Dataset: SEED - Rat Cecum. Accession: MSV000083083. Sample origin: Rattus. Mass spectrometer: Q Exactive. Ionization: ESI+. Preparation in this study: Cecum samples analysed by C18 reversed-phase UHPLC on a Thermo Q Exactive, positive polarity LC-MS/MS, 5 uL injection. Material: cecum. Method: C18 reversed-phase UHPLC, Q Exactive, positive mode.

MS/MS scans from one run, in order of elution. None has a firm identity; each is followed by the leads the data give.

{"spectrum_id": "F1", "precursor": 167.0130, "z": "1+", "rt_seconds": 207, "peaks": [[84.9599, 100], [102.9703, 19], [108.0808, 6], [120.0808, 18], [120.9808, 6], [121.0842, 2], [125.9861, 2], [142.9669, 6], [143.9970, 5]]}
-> Probably not a sample metabolite as such: calcium adduct ion, CaC5H7N2O2+. Estimated probability 0.86.

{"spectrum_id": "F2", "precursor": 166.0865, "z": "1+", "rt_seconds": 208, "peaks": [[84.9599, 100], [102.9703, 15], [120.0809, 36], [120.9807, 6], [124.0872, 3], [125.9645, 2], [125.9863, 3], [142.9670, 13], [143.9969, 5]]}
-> The ion is C9H12NO2+. Much of the strong signal is not assigned to this ion.

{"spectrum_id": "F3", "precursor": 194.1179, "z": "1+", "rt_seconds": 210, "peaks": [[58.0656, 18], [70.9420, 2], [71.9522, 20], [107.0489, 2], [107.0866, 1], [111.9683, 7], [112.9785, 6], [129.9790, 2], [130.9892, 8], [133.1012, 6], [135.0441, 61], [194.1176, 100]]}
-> C11H16NO2+; most likely C11H16NO2 as [M]+. No structure assigned. Estimated probability 0.81.
Assigned peaks: 194.1176 C11H16NO2+ (precursor) | 135.0441 C8H7O2+ (loss of C3H9N) | 133.1012 C10H13+ (loss of CH3NO2) | 58.0656 C3H8N+
Candidates for C11H16NO2 [M]+, with the chance of each: (4-carboxyphenyl)methyl-trimethylazanium, C[N+](C)(C)Cc1ccc(C(=O)O)cc1: 0.48 | (3-carboxyphenyl)methyl-trimethylazanium, C[N+](C)(C)Cc1cccc(C(=O)O)c1: 0.03 | something else: 0.49

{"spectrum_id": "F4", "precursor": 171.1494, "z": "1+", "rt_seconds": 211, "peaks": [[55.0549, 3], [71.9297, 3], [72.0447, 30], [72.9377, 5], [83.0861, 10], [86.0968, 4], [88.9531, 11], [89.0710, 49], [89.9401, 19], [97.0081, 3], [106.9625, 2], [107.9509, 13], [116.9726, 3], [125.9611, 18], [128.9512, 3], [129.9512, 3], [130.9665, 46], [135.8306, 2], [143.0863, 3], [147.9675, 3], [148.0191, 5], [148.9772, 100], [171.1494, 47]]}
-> Tentative composition C9H19N2O+. Much of the strong signal is not assigned to this ion.

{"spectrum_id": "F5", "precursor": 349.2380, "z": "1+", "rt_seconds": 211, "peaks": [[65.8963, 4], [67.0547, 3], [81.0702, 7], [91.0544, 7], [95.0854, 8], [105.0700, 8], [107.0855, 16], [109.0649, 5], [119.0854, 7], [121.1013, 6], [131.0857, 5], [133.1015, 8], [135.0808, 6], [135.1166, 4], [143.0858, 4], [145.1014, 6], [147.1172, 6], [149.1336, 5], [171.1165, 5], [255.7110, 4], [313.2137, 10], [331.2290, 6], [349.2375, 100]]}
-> [M+H]+ of C21H32O4; a weak lead is Alfadolone, CC12CC(=O)C3C(CCC4CC(O)CCC43C)C1CCC2C(=O)CO or something close to it. Estimated probability 0.67.
Assigned peaks: 349.2375 C21H33O4+ (precursor) | 171.1165 C13H15+ | 147.1172 C11H15+ | 145.1014 C11H13+ | 143.0858 C11H11+ | 135.1166 C10H15+ | 135.0808 C9H11O+ | 133.1015 C10H13+ | 131.0857 C10H11+ | 121.1013 C9H13+ | 119.0854 C9H11+ | 109.0649 C7H9O+ | 107.0855 C8H11+ | 105.0700 C8H9+ | 95.0854 C7H11+ | 91.0544 C7H7+ | 81.0702 C6H9+ | 67.0547 C5H7+
Candidates for C21H32O4 [M+H]+, with the chance of each: Alfadolone, CC12CC(=O)C3C(CCC4CC(O)CCC43C)C1CCC2C(=O)CO: 0.31 | CC1(O)CCC2C(CCC3C2C(=O)CC2(C)C(C(=O)CO)CCC32)C1: 0.07 | CC12CC(=O)C3C(CCC4CC(O)CCC43C)C1CCC2CC(=O)O: 0.07 | CC(=O)C1CCC2C3CCC4CC(O)C(O)CC4(C)C3C(=O)CC12C: 0.05 | something else: 0.50

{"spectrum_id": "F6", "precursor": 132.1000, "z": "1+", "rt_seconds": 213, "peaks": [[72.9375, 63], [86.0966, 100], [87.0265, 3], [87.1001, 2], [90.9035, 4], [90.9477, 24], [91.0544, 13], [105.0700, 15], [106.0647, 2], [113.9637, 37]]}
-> C6H14NO2+; most likely C6H13NO2 as [M+H]+. No structure assigned. Much of the strong signal is not assigned to this ion.

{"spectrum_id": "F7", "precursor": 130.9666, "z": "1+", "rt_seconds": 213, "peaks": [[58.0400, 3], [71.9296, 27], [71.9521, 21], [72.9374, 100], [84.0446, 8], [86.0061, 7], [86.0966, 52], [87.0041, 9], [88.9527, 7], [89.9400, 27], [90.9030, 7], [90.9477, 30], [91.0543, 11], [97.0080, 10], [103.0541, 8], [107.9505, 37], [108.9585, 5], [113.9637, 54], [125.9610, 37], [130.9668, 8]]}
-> Probably not a sample metabolite as such: iron adduct ion, FeC2H5NO2+. Estimated probability 0.97.

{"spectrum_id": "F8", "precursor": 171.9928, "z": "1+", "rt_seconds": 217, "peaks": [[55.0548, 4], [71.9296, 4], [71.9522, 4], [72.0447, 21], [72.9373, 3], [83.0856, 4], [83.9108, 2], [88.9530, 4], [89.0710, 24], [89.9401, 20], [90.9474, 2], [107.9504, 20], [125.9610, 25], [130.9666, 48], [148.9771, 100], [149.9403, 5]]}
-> Likely inorganic or metal-containing ion. Estimated probability 0.80.

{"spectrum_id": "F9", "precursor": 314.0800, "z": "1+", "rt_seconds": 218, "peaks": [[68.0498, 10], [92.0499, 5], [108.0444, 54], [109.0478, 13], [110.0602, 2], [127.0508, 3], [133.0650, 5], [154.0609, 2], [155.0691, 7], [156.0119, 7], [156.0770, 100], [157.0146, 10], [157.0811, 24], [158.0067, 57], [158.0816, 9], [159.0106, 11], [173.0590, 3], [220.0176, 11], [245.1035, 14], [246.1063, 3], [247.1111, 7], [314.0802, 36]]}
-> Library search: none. No confident formula. Fragments with one fitting formula: 156.0770 C6H10N3O2+, 108.0444 C6H6NO+, 92.0499 C6H6N+, 68.0498 C4H6N+.

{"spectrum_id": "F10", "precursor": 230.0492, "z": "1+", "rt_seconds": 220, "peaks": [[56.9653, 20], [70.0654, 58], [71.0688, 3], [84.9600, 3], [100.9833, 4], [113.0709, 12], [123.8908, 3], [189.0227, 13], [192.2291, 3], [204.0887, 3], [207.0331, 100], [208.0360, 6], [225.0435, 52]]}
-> Likely siloxane background ion. Estimated probability 0.95.

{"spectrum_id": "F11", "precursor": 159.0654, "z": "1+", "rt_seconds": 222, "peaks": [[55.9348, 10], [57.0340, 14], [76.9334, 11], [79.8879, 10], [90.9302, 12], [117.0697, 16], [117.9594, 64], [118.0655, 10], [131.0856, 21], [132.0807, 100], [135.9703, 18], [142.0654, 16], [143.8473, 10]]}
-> Tentative composition C7H11O4+. This scan alone may not settle the call.

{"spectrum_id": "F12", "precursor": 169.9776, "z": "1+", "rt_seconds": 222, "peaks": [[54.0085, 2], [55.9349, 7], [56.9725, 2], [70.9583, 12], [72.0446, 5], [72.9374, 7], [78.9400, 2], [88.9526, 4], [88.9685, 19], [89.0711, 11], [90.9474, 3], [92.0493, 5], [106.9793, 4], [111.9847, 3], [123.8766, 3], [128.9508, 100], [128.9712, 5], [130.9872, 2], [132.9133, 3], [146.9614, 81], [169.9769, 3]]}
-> Likely inorganic or metal-containing ion. Estimated probability 0.80.

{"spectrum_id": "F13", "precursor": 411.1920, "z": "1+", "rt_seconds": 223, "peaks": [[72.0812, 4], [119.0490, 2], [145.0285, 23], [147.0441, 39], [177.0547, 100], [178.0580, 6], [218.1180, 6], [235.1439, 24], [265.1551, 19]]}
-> Likely COc1cc(C=CC(=O)NCCCCNC(=O)C=Cc2ccc(O)cc2)ccc1O (C23H26N2O5, [M+H]+). Class: Cinnamic acids and derivatives. Estimated probability 0.72.
Assigned peaks: 265.1551 C14H21N2O3+ | 235.1439 C13H19N2O2+ (piece *NCCCCNC(=O)C=Cc1ccc(O)cc1) | 218.1180 C13H16NO2+ (piece *CCCCNC(=O)C=Cc1ccc(O)cc1) | 177.0547 C10H9O3+ feruloyl acylium | 147.0441 C9H7O2+ coumaroyl acylium | 145.0285 C9H5O2+ | 72.0812 C4H10N+
Candidates for C23H26N2O5 [M+H]+, with the chance of each: COc1cc(C=CC(=O)NCCCCNC(=O)C=Cc2ccc(O)cc2)ccc1O: 0.72 | Coumaroyl feruloylputrescine, COc1cc(C=CC(=O)N(CCCCN)C(=O)C=Cc2ccc(O)cc2)ccc1O: 0.04 | something else: 0.24

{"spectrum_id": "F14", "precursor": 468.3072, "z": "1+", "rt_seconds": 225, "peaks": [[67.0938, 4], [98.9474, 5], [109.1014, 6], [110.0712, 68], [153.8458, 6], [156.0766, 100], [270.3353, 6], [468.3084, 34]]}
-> Tentative composition C24H42N3O6+. Estimated probability 0.79.
Assigned peaks: 468.3084 C24H42N3O6+ (precursor) | 156.0766 C6H10N3O2+ | 110.0712 C5H8N3+ | 109.1014 C8H13+
Candidates for C24H41N3O6 [M+H]+, with the chance of each: CCCCCCCCC1OOC(CCCCCCCC(=O)NC(Cc2cnc[nH]2)C(=O)O)O1 (in silico): 0.11 | CC1C(COC(=O)NCCc2cnc[nH]2)OC(OCCCCC(=O)OC(C)(C)C)C(C)C1C: 0.04 | something else: 0.85

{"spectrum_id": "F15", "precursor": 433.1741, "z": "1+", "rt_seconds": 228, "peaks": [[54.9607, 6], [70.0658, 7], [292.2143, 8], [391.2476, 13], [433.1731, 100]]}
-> Tentative composition C23H26N2NaO5+. This scan alone may not settle the call.

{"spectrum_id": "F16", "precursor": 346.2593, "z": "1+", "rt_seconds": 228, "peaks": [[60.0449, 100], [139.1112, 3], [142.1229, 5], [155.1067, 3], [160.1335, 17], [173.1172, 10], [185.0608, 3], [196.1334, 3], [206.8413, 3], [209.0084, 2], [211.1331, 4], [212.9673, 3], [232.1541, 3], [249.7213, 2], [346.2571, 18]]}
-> Tentative composition C18H36NO5+. This scan alone may not settle the call. Estimated probability 0.83.
Assigned peaks: 346.2571 C18H36NO5+ (precursor) | 173.1172 C9H17O3+ | 160.1335 C8H18NO2+ | 142.1229 C8H16NO+ | 60.0449 C2H6NO+
